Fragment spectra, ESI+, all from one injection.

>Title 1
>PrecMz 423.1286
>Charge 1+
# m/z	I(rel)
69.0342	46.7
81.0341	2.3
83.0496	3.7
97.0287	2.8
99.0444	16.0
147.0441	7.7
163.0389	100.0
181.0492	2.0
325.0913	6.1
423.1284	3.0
Tentatively C=C(CCO)C(=O)OCC1OC(OC(=O)C=Cc2ccc(O)c(O)c2)C(O)C(O)C1O or a related isomer (C20H24O11, [M+H-H2O]+). Elutes at 4.6 min.
Possible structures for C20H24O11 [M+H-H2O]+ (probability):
  C=C(CCO)C(=O)OCC1OC(OC(=O)C=Cc2ccc(O)c(O)c2)C(O)C(O)C1O 41%
  not listed 59%
Peaks:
  423.1284 = precursor
  325.0913 = C15H17O8+ loss of C5H6O2
  147.0441 = C9H7O2+
  99.0444 = C5H7O2+
  69.0342 = C4H5O+

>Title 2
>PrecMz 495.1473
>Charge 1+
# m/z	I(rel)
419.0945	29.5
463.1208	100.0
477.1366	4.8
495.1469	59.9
Best ion formula, uncertain: C21H28NaO12+. Elutes at 4.2 min.
Peaks:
  495.1469 = precursor
  477.1366 = C21H26NaO11+ loss of H2O
  463.1208 = C20H24NaO11+ loss of CH4O
  419.0945 = C18H20NaO10+ loss of C3H8O2

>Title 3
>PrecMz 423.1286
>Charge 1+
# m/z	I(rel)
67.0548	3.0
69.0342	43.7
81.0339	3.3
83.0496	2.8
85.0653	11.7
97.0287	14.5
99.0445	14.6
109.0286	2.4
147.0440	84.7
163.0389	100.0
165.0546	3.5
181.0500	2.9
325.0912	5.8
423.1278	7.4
Tentatively C=C(CCO)C(=O)OCC1OC(OC(=O)C=Cc2ccc(O)c(O)c2)C(O)C(O)C1O or a related isomer (C20H24O11, [M+H-H2O]+). Elutes at 4.3 min.
Possible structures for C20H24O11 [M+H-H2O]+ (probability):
  C=C(CCO)C(=O)OCC1OC(OC(=O)C=Cc2ccc(O)c(O)c2)C(O)C(O)C1O 41%
  not listed 59%
Peaks:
  423.1278 = precursor
  325.0912 = C15H17O8+ loss of C5H6O2
  147.0440 = C9H7O2+
  99.0445 = C5H7O2+
  97.0287 = C5H5O2+
  85.0653 = C5H9O+
  69.0342 = C4H5O+

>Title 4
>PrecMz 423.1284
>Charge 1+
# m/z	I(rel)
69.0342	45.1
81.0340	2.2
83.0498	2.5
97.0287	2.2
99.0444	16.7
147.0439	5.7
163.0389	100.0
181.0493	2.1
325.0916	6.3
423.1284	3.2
Tentatively C=C(CCO)C(=O)OCC1OC(OC(=O)C=Cc2ccc(O)c(O)c2)C(O)C(O)C1O or a related isomer (C20H24O11, [M+H-H2O]+). Elutes at 4.4 min.
Possible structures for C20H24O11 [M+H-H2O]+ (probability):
  C=C(CCO)C(=O)OCC1OC(OC(=O)C=Cc2ccc(O)c(O)c2)C(O)C(O)C1O 41%
  not listed 59%
Peaks:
  423.1284 = precursor
  325.0916 = C15H17O8+ loss of C5H6O2
  147.0439 = C9H7O2+
  99.0444 = C5H7O2+
  69.0342 = C4H5O+

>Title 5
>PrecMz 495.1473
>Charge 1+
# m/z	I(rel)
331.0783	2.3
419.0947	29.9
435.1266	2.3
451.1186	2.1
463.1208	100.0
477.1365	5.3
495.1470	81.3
Best ion formula, uncertain: C21H28NaO12+. Elutes at 4.2 min.
Peaks:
  495.1470 = precursor
  477.1365 = C21H26NaO11+ loss of H2O
  463.1208 = C20H24NaO11+ loss of CH4O
  419.0947 = C18H20NaO10+ loss of C3H8O2

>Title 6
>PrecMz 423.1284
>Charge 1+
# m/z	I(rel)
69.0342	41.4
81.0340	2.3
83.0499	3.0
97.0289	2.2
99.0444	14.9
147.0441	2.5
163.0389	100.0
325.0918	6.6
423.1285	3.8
Tentatively C=C(CCO)C(=O)OCC1OC(OC(=O)C=Cc2ccc(O)c(O)c2)C(O)C(O)C1O or a related isomer (C20H24O11, [M+H-H2O]+). Elutes at 4.5 min.
Possible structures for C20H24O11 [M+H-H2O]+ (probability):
  C=C(CCO)C(=O)OCC1OC(OC(=O)C=Cc2ccc(O)c(O)c2)C(O)C(O)C1O 41%
  not listed 59%
Peaks:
  423.1285 = precursor
  325.0918 = C15H17O8+ loss of C5H6O2
  99.0444 = C5H7O2+
  69.0342 = C4H5O+

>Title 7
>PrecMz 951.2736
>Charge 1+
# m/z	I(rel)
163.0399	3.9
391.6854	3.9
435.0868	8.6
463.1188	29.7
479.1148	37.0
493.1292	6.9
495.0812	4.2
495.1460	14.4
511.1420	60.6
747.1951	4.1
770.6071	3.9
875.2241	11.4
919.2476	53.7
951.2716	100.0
Mass differences fit CH4O to 919.2476. Elutes at 4.2 min.

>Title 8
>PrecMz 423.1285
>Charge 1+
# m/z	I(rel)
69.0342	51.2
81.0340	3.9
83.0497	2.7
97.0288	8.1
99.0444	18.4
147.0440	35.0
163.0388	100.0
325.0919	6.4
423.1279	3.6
Tentatively C=C(CCO)C(=O)OCC1OC(OC(=O)C=Cc2ccc(O)c(O)c2)C(O)C(O)C1O or a related isomer (C20H24O11, [M+H-H2O]+). Elutes at 4.3 min.
Possible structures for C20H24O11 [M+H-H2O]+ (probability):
  C=C(CCO)C(=O)OCC1OC(OC(=O)C=Cc2ccc(O)c(O)c2)C(O)C(O)C1O 41%
  not listed 59%
Peaks:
  423.1279 = precursor
  325.0919 = C15H17O8+ loss of C5H6O2
  147.0440 = C9H7O2+
  99.0444 = C5H7O2+
  97.0288 = C5H5O2+
  69.0342 = C4H5O+

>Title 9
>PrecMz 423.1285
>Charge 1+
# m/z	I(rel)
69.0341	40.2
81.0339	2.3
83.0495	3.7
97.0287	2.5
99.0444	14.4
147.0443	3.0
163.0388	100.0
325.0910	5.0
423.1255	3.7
Tentatively C=C(CCO)C(=O)OCC1OC(OC(=O)C=Cc2ccc(O)c(O)c2)C(O)C(O)C1O or a related isomer (C20H24O11, [M+H-H2O]+). Elutes at 4.5 min.
Possible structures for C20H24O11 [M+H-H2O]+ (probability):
  C=C(CCO)C(=O)OCC1OC(OC(=O)C=Cc2ccc(O)c(O)c2)C(O)C(O)C1O 41%
  not listed 59%
Peaks:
  423.1255 = precursor
  325.0910 = C15H17O8+ loss of C5H6O2
  99.0444 = C5H7O2+
  69.0341 = C4H5O+

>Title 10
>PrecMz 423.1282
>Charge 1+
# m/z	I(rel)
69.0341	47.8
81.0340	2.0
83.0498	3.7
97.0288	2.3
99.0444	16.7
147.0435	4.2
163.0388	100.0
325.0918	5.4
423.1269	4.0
Tentatively C=C(CCO)C(=O)OCC1OC(OC(=O)C=Cc2ccc(O)c(O)c2)C(O)C(O)C1O or a related isomer (C20H24O11, [M+H-H2O]+). Elutes at 4.4 min.
Possible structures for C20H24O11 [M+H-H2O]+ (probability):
  C=C(CCO)C(=O)OCC1OC(OC(=O)C=Cc2ccc(O)c(O)c2)C(O)C(O)C1O 41%
  not listed 59%
Peaks:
  423.1269 = precursor
  325.0918 = C15H17O8+ loss of C5H6O2
  147.0435 = C9H7O2+
  99.0444 = C5H7O2+
  69.0341 = C4H5O+

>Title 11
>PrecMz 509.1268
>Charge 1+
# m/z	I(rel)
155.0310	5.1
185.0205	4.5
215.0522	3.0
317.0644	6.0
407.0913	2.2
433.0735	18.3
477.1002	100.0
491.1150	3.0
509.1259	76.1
Best ion formula, uncertain: C21H26NaO13+. Elutes at 4.1 min.
Peaks:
  509.1259 = precursor
  477.1002 = C20H22NaO12+ loss of CH4O
  433.0735 = C18H18NaO11+ loss of C3H8O2
  185.0205 = C9H6NaO3+
  155.0310 = C5H8NaO4+

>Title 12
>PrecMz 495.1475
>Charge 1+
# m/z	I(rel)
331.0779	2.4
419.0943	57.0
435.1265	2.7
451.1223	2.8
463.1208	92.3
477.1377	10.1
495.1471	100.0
Best ion formula, uncertain: C21H28NaO12+. Elutes at 4.2 min.
Peaks:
  495.1471 = precursor
  477.1377 = C21H26NaO11+ loss of H2O
  463.1208 = C20H24NaO11+ loss of CH4O
  419.0943 = C18H20NaO10+ loss of C3H8O2

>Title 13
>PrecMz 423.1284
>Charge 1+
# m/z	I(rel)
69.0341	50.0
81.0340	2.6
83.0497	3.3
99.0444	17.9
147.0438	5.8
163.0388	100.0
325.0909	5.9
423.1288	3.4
Tentatively C=C(CCO)C(=O)OCC1OC(OC(=O)C=Cc2ccc(O)c(O)c2)C(O)C(O)C1O or a related isomer (C20H24O11, [M+H-H2O]+). Elutes at 4.4 min.
Possible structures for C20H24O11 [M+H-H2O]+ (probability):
  C=C(CCO)C(=O)OCC1OC(OC(=O)C=Cc2ccc(O)c(O)c2)C(O)C(O)C1O 41%
  not listed 59%
Peaks:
  423.1288 = precursor
  325.0909 = C15H17O8+ loss of C5H6O2
  147.0438 = C9H7O2+
  99.0444 = C5H7O2+
  69.0341 = C4H5O+

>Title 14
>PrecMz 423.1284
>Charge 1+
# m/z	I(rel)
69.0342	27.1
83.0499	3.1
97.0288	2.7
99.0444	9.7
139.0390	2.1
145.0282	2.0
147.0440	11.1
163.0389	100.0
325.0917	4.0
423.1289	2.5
Tentatively C=C(CCO)C(=O)OCC1OC(OC(=O)C=Cc2ccc(O)c(O)c2)C(O)C(O)C1O or a related isomer (C20H24O11, [M+H-H2O]+). Elutes at 4.6 min.
Possible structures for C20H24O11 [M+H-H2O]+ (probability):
  C=C(CCO)C(=O)OCC1OC(OC(=O)C=Cc2ccc(O)c(O)c2)C(O)C(O)C1O 41%
  not listed 59%
Peaks:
  423.1289 = precursor
  325.0917 = C15H17O8+ loss of C5H6O2
  147.0440 = C9H7O2+
  99.0444 = C5H7O2+
  69.0342 = C4H5O+

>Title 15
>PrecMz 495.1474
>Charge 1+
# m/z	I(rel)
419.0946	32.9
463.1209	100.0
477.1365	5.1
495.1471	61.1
Best ion formula, uncertain: C21H28NaO12+. Elutes at 4.2 min.
Peaks:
  495.1471 = precursor
  477.1365 = C21H26NaO11+ loss of H2O
  463.1209 = C20H24NaO11+ loss of CH4O
  419.0946 = C18H20NaO10+ loss of C3H8O2

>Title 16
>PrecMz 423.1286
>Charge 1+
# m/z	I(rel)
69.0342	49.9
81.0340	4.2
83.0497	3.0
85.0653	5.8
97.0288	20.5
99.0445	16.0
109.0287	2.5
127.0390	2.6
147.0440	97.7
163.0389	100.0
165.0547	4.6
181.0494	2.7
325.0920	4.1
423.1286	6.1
Tentatively C=C(CCO)C(=O)OCC1OC(OC(=O)C=Cc2ccc(O)c(O)c2)C(O)C(O)C1O or a related isomer (C20H24O11, [M+H-H2O]+). Elutes at 4.2 min.
Possible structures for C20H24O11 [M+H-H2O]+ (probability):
  C=C(CCO)C(=O)OCC1OC(OC(=O)C=Cc2ccc(O)c(O)c2)C(O)C(O)C1O 41%
  not listed 59%
Peaks:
  423.1286 = precursor
  325.0920 = C15H17O8+ loss of C5H6O2
  165.0547 = C9H9O3+
  147.0440 = C9H7O2+
  99.0445 = C5H7O2+
  97.0288 = C5H5O2+
  85.0653 = C5H9O+
  81.0340 = C5H5O+
  69.0342 = C4H5O+

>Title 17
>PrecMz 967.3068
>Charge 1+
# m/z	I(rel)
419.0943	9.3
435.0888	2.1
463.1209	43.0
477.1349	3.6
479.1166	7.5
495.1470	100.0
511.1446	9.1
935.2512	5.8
Best ion formula, uncertain: C42H56NaO24+. Another ion of the same compound would help confirm this. Elutes at 4.2 min.
Peaks:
  495.1470 = C21H28NaO12+
  463.1209 = C20H24NaO11+
  419.0943 = C18H20NaO10+

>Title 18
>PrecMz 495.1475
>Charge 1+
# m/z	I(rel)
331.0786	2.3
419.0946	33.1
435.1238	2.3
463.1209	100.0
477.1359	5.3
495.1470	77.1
Best ion formula, uncertain: C21H28NaO12+. Elutes at 4.2 min.
Peaks:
  495.1470 = precursor
  477.1359 = C21H26NaO11+ loss of H2O
  463.1209 = C20H24NaO11+ loss of CH4O
  419.0946 = C18H20NaO10+ loss of C3H8O2

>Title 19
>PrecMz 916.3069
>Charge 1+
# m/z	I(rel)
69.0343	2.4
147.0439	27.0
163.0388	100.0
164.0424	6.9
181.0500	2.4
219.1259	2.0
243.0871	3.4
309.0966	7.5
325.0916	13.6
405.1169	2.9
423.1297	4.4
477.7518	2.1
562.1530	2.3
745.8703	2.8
Likely formula C40H50O23 ([M+NH4]+, ion C40H54NO23+). Elutes at 4.5 min.
Peaks:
  423.1297 = C20H23O10+
  325.0916 = C15H17O8+
  309.0966 = C15H17O7+
  147.0439 = C9H7O2+

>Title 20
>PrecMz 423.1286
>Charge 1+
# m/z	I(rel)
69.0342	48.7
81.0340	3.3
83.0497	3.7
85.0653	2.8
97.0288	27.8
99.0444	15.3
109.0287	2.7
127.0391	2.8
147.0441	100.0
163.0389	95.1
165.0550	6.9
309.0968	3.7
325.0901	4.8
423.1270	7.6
Tentatively C=C(CCO)C(=O)OCC1OC(OC(=O)C=Cc2ccc(O)c(O)c2)C(O)C(O)C1O or a related isomer (C20H24O11, [M+H-H2O]+). Elutes at 4.2 min.
Possible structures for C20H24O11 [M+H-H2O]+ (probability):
  C=C(CCO)C(=O)OCC1OC(OC(=O)C=Cc2ccc(O)c(O)c2)C(O)C(O)C1O 41%
  not listed 59%
Peaks:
  423.1270 = precursor
  165.0550 = C9H9O3+
  147.0441 = C9H7O2+
  99.0444 = C5H7O2+
  97.0288 = C5H5O2+
  69.0342 = C4H5O+

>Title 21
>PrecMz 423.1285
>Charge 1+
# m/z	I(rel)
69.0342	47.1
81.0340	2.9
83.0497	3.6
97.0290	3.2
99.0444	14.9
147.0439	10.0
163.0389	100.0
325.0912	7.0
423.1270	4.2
Tentatively C=C(CCO)C(=O)OCC1OC(OC(=O)C=Cc2ccc(O)c(O)c2)C(O)C(O)C1O or a related isomer (C20H24O11, [M+H-H2O]+). Elutes at 4.3 min.
Possible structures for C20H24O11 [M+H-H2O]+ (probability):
  C=C(CCO)C(=O)OCC1OC(OC(=O)C=Cc2ccc(O)c(O)c2)C(O)C(O)C1O 41%
  not listed 59%
Peaks:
  423.1270 = precursor
  325.0912 = C15H17O8+ loss of C5H6O2
  147.0439 = C9H7O2+
  99.0444 = C5H7O2+
  69.0342 = C4H5O+

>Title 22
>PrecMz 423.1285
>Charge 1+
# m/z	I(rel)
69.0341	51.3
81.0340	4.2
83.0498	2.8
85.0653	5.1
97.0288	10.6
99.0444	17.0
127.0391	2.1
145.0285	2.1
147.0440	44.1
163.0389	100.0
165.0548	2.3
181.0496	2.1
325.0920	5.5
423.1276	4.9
Tentatively C=C(CCO)C(=O)OCC1OC(OC(=O)C=Cc2ccc(O)c(O)c2)C(O)C(O)C1O or a related isomer (C20H24O11, [M+H-H2O]+). Elutes at 4.3 min.
Possible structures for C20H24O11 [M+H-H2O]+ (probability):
  C=C(CCO)C(=O)OCC1OC(OC(=O)C=Cc2ccc(O)c(O)c2)C(O)C(O)C1O 41%
  not listed 59%
Peaks:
  423.1276 = precursor
  325.0920 = C15H17O8+ loss of C5H6O2
  147.0440 = C9H7O2+
  99.0444 = C5H7O2+
  97.0288 = C5H5O2+
  85.0653 = C5H9O+
  81.0340 = C5H5O+
  69.0341 = C4H5O+

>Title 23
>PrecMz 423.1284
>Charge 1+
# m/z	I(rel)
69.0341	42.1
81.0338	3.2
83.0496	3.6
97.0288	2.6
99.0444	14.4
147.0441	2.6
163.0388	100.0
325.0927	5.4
Tentatively C=C(CCO)C(=O)OCC1OC(OC(=O)C=Cc2ccc(O)c(O)c2)C(O)C(O)C1O or a related isomer (C20H24O11, [M+H-H2O]+). Elutes at 4.5 min.
Possible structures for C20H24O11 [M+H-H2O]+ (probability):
  C=C(CCO)C(=O)OCC1OC(OC(=O)C=Cc2ccc(O)c(O)c2)C(O)C(O)C1O 41%
  not listed 59%
Peaks:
  325.0927 = C15H17O8+ loss of C5H6O2
  99.0444 = C5H7O2+
  69.0341 = C4H5O+

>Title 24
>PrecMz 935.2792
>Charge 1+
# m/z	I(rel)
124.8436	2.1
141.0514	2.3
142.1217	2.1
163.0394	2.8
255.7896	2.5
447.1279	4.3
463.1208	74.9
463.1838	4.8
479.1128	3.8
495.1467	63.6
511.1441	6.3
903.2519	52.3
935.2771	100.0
Best ion formula, uncertain: C43H51O23+. Another ion of the same compound would help confirm this. Elutes at 4.5 min.
Peaks:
  935.2771 = precursor
  903.2519 = C42H47O22+ loss of CH4O
  511.1441 = C23H27O13+
  495.1467 = C30H23O7+
  479.1128 = C29H19O7+
  463.1838 = C20H31O12+
  447.1279 = C22H23O10+

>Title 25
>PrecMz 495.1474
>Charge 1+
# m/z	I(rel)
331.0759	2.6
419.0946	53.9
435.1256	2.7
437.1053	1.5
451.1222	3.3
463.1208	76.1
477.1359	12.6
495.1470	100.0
Best ion formula, uncertain: C21H28NaO12+. Elutes at 4.3 min.
Peaks:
  495.1470 = precursor
  477.1359 = C21H26NaO11+ loss of H2O
  463.1208 = C20H24NaO11+ loss of CH4O
  419.0946 = C18H20NaO10+ loss of C3H8O2

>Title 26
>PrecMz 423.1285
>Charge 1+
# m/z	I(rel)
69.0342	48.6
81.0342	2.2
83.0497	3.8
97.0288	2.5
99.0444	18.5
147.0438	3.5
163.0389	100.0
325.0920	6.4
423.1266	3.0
Tentatively C=C(CCO)C(=O)OCC1OC(OC(=O)C=Cc2ccc(O)c(O)c2)C(O)C(O)C1O or a related isomer (C20H24O11, [M+H-H2O]+). Elutes at 4.5 min.
Possible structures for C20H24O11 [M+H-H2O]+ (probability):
  C=C(CCO)C(=O)OCC1OC(OC(=O)C=Cc2ccc(O)c(O)c2)C(O)C(O)C1O 41%
  not listed 59%
Peaks:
  423.1266 = precursor
  325.0920 = C15H17O8+ loss of C5H6O2
  99.0444 = C5H7O2+
  69.0342 = C4H5O+

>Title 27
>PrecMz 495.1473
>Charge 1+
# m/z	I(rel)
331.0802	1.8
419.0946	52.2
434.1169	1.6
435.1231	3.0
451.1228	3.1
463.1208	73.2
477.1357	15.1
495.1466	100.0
Best ion formula, uncertain: C21H28NaO12+. Elutes at 4.3 min.
Peaks:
  495.1466 = precursor
  477.1357 = C21H26NaO11+ loss of H2O
  463.1208 = C20H24NaO11+ loss of CH4O
  419.0946 = C18H20NaO10+ loss of C3H8O2

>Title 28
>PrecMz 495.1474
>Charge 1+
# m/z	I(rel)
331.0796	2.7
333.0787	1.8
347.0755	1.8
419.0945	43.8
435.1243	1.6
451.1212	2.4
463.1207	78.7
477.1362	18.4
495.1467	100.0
Best ion formula, uncertain: C21H28NaO12+. Elutes at 4.3 min.
Peaks:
  495.1467 = precursor
  477.1362 = C21H26NaO11+ loss of H2O
  463.1207 = C20H24NaO11+ loss of CH4O
  419.0945 = C18H20NaO10+ loss of C3H8O2

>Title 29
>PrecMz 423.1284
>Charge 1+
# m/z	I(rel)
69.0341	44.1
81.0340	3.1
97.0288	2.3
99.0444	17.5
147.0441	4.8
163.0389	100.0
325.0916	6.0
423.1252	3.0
Tentatively C=C(CCO)C(=O)OCC1OC(OC(=O)C=Cc2ccc(O)c(O)c2)C(O)C(O)C1O or a related isomer (C20H24O11, [M+H-H2O]+). Elutes at 4.4 min.
Possible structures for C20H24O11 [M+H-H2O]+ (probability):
  C=C(CCO)C(=O)OCC1OC(OC(=O)C=Cc2ccc(O)c(O)c2)C(O)C(O)C1O 41%
  not listed 59%
Peaks:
  423.1252 = precursor
  325.0916 = C15H17O8+ loss of C5H6O2
  147.0441 = C9H7O2+
  99.0444 = C5H7O2+
  69.0341 = C4H5O+

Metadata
Organism or sample type: Dicksonia antarctica
Instrument: Orbitrap Fusion
Study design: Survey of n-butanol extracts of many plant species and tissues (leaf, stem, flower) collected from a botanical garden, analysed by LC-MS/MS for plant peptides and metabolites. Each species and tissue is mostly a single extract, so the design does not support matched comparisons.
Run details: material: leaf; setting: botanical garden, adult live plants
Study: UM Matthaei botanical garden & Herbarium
